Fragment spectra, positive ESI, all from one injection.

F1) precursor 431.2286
112.0870 10 C5H10N3+
113.1073 35 C6H13N2+
116.0706 4 C5H10NO2+
120.0809 6 C8H10N+
129.1023 6 C6H13N2O+
132.1018 4 C6H14NO2+
139.1229 5 C8H15N2+
184.1446 8 C9H18N3O+
201.1233 12 C9H17N2O3+
203.1395 5 C9H19N2O3+
221.0921 4 C11H13N2O3+
226.1911 7 C12H24N3O+
229.1181 7 C10H17N2O4+
318.1452 10 C16H20N3O4+
369.2287 10 C21H29N4O2+ (loss of CH2O3)
381.2860 14
395.3018 23
397.2919 11
412.3005 8
413.2182 83 C22H29N4O4+ (loss of H2O)
414.2218 12
431.2289 100 C22H31N4O5+ precursor
Tentative composition C22H31N4O5+. Estimated probability 0.63. RT 172 s.

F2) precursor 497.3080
114.0663 11 C4H8N3O+
116.0706 2
128.1070 1
166.0975 7 C8H12N3O+
183.1241 1
211.1190 1
229.1296 45 C9H17N4O3+
230.1334 2
307.1764 2
324.2033 1
342.2137 31 C15H28N5O4+
343.2170 3
352.1982 1
479.2979 2 C23H39N6O5+ (loss of H2O)
497.3084 100 C23H41N6O6+ precursor
Ion C23H41N6O6+, likely [M+H]+ of C23H40N6O6; structure open. Class: Polypeptides. Estimated probability 0.85. RT 174 s.

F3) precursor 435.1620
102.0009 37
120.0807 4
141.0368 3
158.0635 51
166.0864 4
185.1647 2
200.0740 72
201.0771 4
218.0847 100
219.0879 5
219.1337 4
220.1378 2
The ion at 218.0847 would be the monomer if this is a proton-bound dimer. Ranked ion formulas (unconfirmed): C18H31N2O6S2+, score 0.35. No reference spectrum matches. RT 176 s.

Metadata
Organism: Streptomyces sp.
Acquired on: Q Exactive
Method: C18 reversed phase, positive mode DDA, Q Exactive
Extract: methanol
Material: culture extract
Medium: ISP-2 agar
Time: 14 days
Title: 100 actinobacteria strains in ISP-2 media
Keywords: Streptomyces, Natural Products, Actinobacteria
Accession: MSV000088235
